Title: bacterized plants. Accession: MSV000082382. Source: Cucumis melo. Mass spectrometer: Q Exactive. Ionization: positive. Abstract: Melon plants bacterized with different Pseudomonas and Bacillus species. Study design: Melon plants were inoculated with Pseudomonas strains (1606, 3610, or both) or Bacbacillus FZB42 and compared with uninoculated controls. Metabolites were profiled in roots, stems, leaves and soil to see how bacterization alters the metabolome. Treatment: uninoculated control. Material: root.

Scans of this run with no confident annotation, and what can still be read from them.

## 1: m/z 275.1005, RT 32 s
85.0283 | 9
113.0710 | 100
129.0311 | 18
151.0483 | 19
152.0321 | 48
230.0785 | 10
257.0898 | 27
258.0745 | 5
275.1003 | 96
Tentative composition C12H16N2NaO4+.
Peak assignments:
85.0283: C4H5O2+ (loss of C8H11N2NaO2)
113.0710: C5H9N2O+ (loss of C7H7NaO3)
129.0311: C7H6NaO+ (loss of C5H10N2O3)
151.0483: C5H8N2NaO2+ (loss of C7H8O2)
152.0321: C5H7NNaO3+ (loss of C7H9NO)
230.0785: C11H13NNaO3+ (loss of CH3NO)
257.0898: C12H14N2NaO3+ (loss of H2O)
258.0745: C12H13NNaO4+ (loss of NH3)
275.1003: C12H16N2NaO4+ (precursor)
Candidates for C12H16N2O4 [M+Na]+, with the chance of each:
0.21 NC(CCC(=O)NCc1ccccc1O)C(=O)O
0.10 NC(CCC(=O)NCc1ccc(O)cc1)C(=O)O
0.69 other

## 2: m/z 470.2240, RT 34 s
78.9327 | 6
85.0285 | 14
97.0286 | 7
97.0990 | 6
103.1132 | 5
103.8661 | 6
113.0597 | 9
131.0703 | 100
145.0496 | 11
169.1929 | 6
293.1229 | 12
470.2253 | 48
Likely formula C19H32O12 ([M+NH4]+, ion C19H36NO12+).
Peak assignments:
85.0285: C4H5O2+
97.0286: C5H5O2+
113.0597: C6H9O2+
131.0703: C6H11O3+
145.0496: C6H9O4+
293.1229: C12H21O8+ (loss of C7H15NO4)
470.2253: C19H36NO12+ (precursor)

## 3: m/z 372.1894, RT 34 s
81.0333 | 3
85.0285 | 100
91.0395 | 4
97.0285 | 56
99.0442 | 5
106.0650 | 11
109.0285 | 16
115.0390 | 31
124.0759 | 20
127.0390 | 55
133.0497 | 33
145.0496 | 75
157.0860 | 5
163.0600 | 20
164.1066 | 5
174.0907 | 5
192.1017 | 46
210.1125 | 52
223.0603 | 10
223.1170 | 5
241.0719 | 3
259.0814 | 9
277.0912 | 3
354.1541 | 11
Fragments with one fitting formula: 115.0390 C5H7O3+, 106.0650 C7H8N+, 85.0285 C4H5O2+. No formula scored well. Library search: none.

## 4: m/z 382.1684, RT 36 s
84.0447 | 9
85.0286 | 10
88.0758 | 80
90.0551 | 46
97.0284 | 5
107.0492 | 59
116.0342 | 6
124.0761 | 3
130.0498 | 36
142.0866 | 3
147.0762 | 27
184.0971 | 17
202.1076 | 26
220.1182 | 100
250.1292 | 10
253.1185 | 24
[M+H]+ of C15H27NO10; a weak lead is CC(C)(COC1OC(CO)C(O)C(O)C1O)C(O)C(=O)NCCC(=O)O or something close to it. Likely class: Fatty Acyls.
Peak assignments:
84.0447: C4H6NO+
85.0286: C4H5O2+
88.0758: C4H10NO+
90.0551: C3H8NO2+
97.0284: C5H5O2+
107.0492: C7H7O+
116.0342: C4H6NO3+
130.0498: C5H8NO3+
184.0971: C9H14NO3+ (loss of C6H14O7)
202.1076: C9H16NO4+ (loss of C6H12O6)
220.1182: C9H18NO5+ (loss of C6H10O5)
250.1292: C10H20NO6+ (loss of C5H8O4)
Candidates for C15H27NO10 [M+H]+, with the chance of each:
0.15 CC(C)(COC1OC(CO)C(O)C(O)C1O)C(O)C(=O)NCCC(=O)O
0.85 other

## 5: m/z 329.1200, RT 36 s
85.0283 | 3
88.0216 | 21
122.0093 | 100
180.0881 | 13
Candidate ion formulas, none certain: C11H25N2O5S2+ (score 0.29, explains 100%). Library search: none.

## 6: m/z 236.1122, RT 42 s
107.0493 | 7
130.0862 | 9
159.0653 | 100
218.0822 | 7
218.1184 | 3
[M+NH4]+ of C9H14O6, probably triacetin, CC(=O)OCC(COC(C)=O)OC(C)=O.
Peak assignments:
107.0493: C7H7O+ (loss of C2H11NO5)
159.0653: C7H11O4+ (loss of C2H7NO2)
Candidates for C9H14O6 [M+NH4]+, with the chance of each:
0.80 triacetin, CC(=O)OCC(COC(C)=O)OC(C)=O
0.04 1,1-diacetyloxypropan-2-yl acetate, CC(=O)OC(C)C(OC(C)=O)OC(C)=O
0.16 other

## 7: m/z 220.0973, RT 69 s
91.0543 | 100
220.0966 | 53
Tentative composition C12H14NO3+. This scan alone may not settle the call.
Peak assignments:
91.0543: C7H7+ (loss of C5H7NO3)
220.0966: C12H14NO3+ (precursor)

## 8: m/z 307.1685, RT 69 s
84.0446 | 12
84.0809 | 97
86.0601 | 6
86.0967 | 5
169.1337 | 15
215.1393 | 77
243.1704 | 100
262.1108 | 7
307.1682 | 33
Candidate ion formulas, none certain: C13H27N2O4S+ (score 0.81, explains 100%). Top candidate: [M+H]+ of C13H26N2O4S. If C13H27N2O4S+: peaks explained: 262.1108 C11H20NO4S+, 243.1704 C12H23N2O3+, 215.1393 C10H19N2O3+, 169.1337 C9H17N2O+, 86.0967 C5H12N+, 86.0601 C4H8NO+, 84.0809 C5H10N+, 84.0446 C4H6NO+. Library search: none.

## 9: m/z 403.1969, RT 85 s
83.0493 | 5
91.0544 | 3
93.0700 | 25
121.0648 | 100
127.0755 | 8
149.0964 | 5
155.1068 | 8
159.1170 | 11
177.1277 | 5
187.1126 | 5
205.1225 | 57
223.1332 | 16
Likely formula C19H30O9 ([M+H]+, ion C19H31O9+).
Peak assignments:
83.0493: C5H7O+
93.0700: C7H9+
121.0648: C8H9O+
127.0755: C7H11O2+
149.0964: C10H13O+
155.1068: C9H15O2+
159.1170: C12H15+
177.1277: C12H17O+
187.1126: C13H15O+
205.1225: C13H17O2+ (loss of C6H14O7)
223.1332: C13H19O3+ (loss of C6H12O6)

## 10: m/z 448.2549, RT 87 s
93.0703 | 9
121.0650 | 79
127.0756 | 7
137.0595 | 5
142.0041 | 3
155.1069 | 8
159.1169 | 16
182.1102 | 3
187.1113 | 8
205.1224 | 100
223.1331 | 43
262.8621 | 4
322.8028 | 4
Tentative composition C21H38NO9+.
Peak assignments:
93.0703: C7H9+
121.0650: C8H9O+
127.0756: C7H11O2+
137.0595: C8H9O2+
155.1069: C9H15O2+
159.1169: C12H15+
187.1113: C13H15O+
205.1224: C13H17O2+
223.1331: C13H19O3+

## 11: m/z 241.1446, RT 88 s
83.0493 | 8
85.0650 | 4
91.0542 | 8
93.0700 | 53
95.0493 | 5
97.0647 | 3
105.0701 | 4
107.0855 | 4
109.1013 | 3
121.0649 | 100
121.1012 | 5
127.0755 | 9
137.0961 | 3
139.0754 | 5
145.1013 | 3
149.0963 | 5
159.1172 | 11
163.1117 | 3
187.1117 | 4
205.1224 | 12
Likely formula C13H20O4 ([M+H]+, ion C13H21O4+).
Peak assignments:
83.0493: C5H7O+ (loss of C8H14O3)
91.0542: C7H7+ (loss of C6H14O4)
93.0700: C7H9+ (loss of C6H12O4)
95.0493: C6H7O+ (loss of C7H14O3)
121.0649: C8H9O+ (loss of C5H12O3)
121.1012: C9H13+ (loss of C4H8O4)
127.0755: C7H11O2+ (loss of C6H10O2)
139.0754: C8H11O2+ (loss of C5H10O2)
149.0963: C10H13O+ (loss of C3H8O3)
159.1172: C12H15+ (loss of CH6O4)
187.1117: C13H15O+ (loss of 3 H2O)
205.1224: C13H17O2+ (loss of 2 H2O)

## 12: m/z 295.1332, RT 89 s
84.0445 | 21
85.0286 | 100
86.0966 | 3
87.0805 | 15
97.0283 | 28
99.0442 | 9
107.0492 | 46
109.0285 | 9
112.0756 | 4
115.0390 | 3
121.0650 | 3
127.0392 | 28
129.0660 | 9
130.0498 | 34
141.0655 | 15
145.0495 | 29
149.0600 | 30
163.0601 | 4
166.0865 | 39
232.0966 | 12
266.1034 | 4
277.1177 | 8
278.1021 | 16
Fragments with one fitting formula: 130.0498 C5H8NO3+, 129.0660 C5H9N2O2+, 85.0286 C4H5O2+, 84.0445 C4H6NO+. Commonly read as 84.0445 (glutamate or glutamine fragment), though other structures fit. Candidate ion formulas, none certain: C11H23N2O5S+ (score 0.10, explains 86%). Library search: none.

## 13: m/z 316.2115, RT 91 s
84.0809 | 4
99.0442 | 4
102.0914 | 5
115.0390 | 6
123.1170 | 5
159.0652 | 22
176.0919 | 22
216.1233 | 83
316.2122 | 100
[M+H]+ of C16H29NO5; best candidate, uncertain: COC(=O)CCC(=O)OCCN1C(C)(C)CC(O)CC1(C)C.
Peak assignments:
84.0809: C5H10N+
99.0442: C5H7O2+
102.0914: C5H12NO+
115.0390: C5H7O3+
123.1170: C9H15+ (loss of C7H15NO5)
159.0652: C7H11O4+ (loss of C9H19NO)
176.0919: C7H14NO4+ (loss of C9H16O)
216.1233: C10H18NO4+ (loss of C6H12O)
316.2122: C16H30NO5+ (precursor)
Candidates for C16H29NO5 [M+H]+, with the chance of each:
0.66 COC(=O)CCC(=O)OCCN1C(C)(C)CC(O)CC1(C)C
0.06 C=C(CC(=O)OC)OOCCN1C(C)(C)CC(O)CC1(C)C
0.03 COC(=O)CCC(=O)OCCN1C(C)(C)CCC(O)C1(C)C
0.25 other

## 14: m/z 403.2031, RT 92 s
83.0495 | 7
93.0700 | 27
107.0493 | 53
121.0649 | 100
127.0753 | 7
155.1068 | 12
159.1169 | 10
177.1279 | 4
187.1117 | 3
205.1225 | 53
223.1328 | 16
Candidate ion formulas, none certain: C23H32O4P+ (score 0.54, explains 93%); C25H27N2O3+ (score 0.14, explains 93%). Top candidate: [M+H]+ of C23H31O4P. If C23H32O4P+: main product ions: 159.1169 C12H15+, 121.0649 C8H9O+, 107.0493 C7H7O+, 93.0700 C7H9+, 83.0495 C5H7O+. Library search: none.

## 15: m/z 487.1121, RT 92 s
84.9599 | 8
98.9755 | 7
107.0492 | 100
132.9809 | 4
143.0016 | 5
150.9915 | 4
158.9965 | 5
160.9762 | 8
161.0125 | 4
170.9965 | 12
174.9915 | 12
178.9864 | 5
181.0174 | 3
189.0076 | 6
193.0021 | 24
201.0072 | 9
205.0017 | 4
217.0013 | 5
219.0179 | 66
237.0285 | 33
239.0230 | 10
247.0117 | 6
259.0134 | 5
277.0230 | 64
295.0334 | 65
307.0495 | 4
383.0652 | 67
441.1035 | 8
Candidate ion formulas, none certain: C18H23N4O10S+ (score 0.12, explains 94%); C20H24ClN2O10+ (score 0.11, explains 91%). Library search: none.
